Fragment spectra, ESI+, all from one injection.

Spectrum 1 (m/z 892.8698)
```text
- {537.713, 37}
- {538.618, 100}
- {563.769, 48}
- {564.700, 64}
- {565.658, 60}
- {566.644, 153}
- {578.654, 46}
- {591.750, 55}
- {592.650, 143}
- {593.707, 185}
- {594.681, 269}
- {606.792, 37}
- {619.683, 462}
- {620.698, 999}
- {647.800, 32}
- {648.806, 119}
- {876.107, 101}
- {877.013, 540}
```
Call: Best ion formula, uncertain: C57H114NO5+. A better scan would help confirm this. RT = 73.5 min

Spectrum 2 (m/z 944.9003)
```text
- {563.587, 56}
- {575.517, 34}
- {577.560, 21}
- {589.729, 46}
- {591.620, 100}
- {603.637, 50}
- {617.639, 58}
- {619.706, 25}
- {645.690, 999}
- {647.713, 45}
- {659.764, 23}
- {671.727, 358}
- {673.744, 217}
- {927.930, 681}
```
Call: Best ion formula, uncertain: C61H118NO5+. A better scan would help confirm this. RT = 73.5 min

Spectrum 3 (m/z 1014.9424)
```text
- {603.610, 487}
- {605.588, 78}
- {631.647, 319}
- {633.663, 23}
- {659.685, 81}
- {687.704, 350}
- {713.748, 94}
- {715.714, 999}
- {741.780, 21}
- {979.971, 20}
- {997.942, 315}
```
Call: Main product ions: 687.704 C47H91O2+, 605.588 C40H77O3+, 603.610 C41H79O2+. Best ion formula, uncertain: C65H124NO6+. RT = 73.5 min

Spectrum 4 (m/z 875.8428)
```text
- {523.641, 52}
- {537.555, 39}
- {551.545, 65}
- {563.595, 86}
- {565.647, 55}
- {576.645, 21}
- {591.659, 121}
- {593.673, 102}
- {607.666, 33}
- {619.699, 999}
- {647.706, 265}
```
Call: Composition C57H111O5+; not identified further. A better scan would help confirm this. RT = 73.6 min

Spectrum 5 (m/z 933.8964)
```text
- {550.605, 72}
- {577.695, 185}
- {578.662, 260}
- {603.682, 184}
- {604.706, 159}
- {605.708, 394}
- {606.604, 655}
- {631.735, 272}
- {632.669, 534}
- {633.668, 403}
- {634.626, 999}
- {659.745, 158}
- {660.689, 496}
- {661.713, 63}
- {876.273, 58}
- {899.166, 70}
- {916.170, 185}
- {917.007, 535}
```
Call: Main product ions: 659.745 C47H95+, 633.668 C42H85N2O+, 632.669 C43H86NO+, 603.682 C43H87+, 578.662 C40H84N+. Tentatively the lipid Cer 59:3;O4 (C59H113NO5, [M+NH4]+). Confidence 0.56. RT = 73.6 min

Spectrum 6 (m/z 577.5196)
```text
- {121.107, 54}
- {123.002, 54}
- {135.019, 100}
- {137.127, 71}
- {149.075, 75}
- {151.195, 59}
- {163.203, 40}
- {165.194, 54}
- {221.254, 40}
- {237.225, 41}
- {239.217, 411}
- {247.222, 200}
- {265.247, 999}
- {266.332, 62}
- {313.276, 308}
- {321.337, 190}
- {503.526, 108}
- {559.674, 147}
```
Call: Best ion formula, uncertain: C37H69O4+. RT = 73.7 min

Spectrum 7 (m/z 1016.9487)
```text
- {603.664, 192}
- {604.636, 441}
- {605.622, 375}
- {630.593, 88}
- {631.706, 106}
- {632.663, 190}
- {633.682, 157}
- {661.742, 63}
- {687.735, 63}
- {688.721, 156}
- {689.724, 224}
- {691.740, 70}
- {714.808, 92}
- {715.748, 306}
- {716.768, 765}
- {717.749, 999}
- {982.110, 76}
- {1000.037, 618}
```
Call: Best ion formula, uncertain: C65H124NO6+. What was isolated is the M+2 isotope of that ion. RT = 73.7 min

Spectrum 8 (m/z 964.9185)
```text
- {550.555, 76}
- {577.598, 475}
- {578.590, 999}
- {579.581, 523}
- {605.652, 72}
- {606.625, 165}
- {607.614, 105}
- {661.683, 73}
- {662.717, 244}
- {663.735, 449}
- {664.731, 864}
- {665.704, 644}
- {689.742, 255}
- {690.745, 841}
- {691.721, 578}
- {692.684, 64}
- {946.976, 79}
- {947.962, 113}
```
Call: Best ion formula, uncertain: C61H120NO6+. What was isolated is the M+2 isotope of that ion. RT = 73.7 min

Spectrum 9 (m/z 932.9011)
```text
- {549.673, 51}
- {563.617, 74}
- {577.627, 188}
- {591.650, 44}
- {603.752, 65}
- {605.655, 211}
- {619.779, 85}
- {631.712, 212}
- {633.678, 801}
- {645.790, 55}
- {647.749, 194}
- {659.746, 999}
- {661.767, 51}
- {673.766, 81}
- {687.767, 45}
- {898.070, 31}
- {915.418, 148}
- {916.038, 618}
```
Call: Main product ions: 659.746 C47H95+, 631.712 C45H91+. Best ion formula, uncertain: C60H118NO5+. Confidence 0.72. RT = 73.8 min

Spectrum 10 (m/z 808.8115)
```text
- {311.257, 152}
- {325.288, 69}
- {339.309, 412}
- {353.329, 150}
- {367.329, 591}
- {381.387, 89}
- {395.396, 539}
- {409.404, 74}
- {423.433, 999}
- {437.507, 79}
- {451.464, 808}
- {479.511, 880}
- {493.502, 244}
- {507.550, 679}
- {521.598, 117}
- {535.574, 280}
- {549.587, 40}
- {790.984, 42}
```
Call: Best ion formula, uncertain: C52H106NO4+. A better scan would help confirm this. RT = 73.8 min

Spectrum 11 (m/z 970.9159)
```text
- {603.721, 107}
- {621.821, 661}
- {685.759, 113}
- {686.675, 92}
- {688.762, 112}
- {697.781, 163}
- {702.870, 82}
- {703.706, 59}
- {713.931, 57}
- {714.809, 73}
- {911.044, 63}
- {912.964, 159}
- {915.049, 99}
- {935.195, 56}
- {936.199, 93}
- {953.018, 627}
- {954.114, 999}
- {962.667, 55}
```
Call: Best ion formula, uncertain: C63H120NO5+. A better scan would help confirm this. RT = 73.8 min

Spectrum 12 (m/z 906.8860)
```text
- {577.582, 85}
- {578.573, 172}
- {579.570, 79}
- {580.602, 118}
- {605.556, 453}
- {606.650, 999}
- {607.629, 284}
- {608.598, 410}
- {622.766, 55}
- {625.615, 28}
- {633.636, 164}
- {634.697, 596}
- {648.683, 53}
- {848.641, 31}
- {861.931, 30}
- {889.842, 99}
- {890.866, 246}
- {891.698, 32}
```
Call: Best ion formula, uncertain: C58H116NO5+. A better scan would help confirm this. RT = 73.9 min

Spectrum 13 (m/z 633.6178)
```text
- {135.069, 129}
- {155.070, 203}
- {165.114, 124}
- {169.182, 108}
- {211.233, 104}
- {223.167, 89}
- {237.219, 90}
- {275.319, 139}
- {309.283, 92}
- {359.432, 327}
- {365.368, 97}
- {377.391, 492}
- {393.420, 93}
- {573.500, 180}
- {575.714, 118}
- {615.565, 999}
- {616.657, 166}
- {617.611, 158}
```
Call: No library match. No confident formula. Low-mass fragments fit 165.114 C8H13N4+, 155.070 C8H11O3+. RT = 73.9 min

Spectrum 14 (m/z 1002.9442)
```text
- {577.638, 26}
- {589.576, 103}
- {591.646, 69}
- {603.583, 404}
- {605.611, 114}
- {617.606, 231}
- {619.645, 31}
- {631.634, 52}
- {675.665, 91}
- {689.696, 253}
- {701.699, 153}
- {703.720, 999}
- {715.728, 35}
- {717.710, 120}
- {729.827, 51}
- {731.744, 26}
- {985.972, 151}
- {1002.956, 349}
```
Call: Fragments: 675.665 C45H87O3+, 591.646 C41H83O+. Best ion formula, uncertain: C64H124NO6+. RT = 74.0 min

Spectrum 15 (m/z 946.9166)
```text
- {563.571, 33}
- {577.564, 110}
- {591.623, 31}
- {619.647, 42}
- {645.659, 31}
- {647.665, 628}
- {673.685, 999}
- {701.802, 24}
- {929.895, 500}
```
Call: Composition C61H120NO5+; not identified further. RT = 74.0 min

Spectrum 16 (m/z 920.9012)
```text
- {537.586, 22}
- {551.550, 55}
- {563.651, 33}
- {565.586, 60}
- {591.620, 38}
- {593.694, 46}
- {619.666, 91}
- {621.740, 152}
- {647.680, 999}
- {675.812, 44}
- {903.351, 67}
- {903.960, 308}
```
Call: Best ion formula, uncertain: C59H118NO5+. A better scan would help confirm this. RT = 74.0 min

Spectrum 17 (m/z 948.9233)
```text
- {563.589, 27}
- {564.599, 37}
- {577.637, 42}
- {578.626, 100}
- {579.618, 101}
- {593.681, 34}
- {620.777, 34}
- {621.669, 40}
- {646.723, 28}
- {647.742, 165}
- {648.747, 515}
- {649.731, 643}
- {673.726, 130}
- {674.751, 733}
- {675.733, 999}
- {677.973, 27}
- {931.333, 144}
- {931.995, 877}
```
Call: Best ion formula, uncertain: C61H120NO5+. What was isolated is the M+2 isotope of that ion. RT = 74.0 min

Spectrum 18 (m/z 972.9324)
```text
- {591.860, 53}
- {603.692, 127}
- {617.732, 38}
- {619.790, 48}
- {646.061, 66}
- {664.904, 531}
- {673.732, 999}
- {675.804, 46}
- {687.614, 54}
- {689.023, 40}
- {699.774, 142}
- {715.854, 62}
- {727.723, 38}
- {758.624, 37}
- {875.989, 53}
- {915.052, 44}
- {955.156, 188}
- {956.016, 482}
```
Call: Best ion formula, uncertain: C63H122NO5+. A better scan would help confirm this. RT = 74.0 min

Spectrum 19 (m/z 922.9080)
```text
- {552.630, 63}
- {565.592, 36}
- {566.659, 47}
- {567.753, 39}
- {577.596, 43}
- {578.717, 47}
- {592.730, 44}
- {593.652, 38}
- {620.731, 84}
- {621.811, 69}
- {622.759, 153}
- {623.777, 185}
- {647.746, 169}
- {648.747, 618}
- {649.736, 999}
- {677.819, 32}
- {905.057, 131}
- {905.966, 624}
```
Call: Best ion formula, uncertain: C59H118NO5+. What was isolated is the M+2 isotope of that ion. RT = 74.0 min

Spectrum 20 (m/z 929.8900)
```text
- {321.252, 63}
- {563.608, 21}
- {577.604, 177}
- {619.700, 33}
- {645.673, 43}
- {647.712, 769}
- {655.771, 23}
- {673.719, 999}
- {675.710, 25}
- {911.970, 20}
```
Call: Best ion formula, uncertain: C61H117O5+. Another ion of the same compound would help confirm this. RT = 74.1 min

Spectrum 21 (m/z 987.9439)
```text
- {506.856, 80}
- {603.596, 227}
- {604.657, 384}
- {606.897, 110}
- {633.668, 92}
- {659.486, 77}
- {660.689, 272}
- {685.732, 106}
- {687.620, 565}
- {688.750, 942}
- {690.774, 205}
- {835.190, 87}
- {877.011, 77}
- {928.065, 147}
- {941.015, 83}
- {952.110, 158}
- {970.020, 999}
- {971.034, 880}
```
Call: Best ion formula, uncertain: C63H123N2O5+. Another ion of the same compound would help confirm this. RT = 74.1 min

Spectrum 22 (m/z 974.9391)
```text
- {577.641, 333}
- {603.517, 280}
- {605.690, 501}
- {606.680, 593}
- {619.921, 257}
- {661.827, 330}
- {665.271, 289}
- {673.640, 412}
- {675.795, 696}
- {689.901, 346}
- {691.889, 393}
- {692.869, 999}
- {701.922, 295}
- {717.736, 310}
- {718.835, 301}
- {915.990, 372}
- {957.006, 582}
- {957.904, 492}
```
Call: Best ion formula, uncertain: C63H122NO5+. What was isolated is the M+2 isotope of that ion. RT = 74.1 min

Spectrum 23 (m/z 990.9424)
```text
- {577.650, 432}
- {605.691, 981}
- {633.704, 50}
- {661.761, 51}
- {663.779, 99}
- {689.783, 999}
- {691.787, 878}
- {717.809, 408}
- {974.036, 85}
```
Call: Best ion formula, uncertain: C63H124NO6+. A better scan would help confirm this. RT = 74.2 min

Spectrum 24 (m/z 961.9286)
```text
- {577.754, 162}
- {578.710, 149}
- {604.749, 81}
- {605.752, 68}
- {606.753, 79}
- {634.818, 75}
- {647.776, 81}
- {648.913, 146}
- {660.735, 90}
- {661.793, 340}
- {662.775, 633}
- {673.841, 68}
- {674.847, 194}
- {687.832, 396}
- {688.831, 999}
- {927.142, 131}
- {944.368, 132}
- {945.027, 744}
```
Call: Best ion formula, uncertain: C61H121N2O5+. Another ion of the same compound would help confirm this. RT = 74.2 min

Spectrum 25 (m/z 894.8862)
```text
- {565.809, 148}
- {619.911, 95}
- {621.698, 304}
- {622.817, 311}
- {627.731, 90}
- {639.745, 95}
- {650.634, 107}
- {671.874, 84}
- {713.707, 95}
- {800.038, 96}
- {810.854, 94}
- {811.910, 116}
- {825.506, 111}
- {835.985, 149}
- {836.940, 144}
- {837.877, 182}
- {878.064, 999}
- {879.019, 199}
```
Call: Best ion formula, uncertain: C57H116NO5+. A better scan would help confirm this. RT = 74.2 min

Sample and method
Source: Homo sapiens
Acquired on: LTQ Orbitrap Velos
This injection: material: Calu-3 2B4 cells; time: 12 hours; treatment: mock infection; method: lipidomics, positive mode
Data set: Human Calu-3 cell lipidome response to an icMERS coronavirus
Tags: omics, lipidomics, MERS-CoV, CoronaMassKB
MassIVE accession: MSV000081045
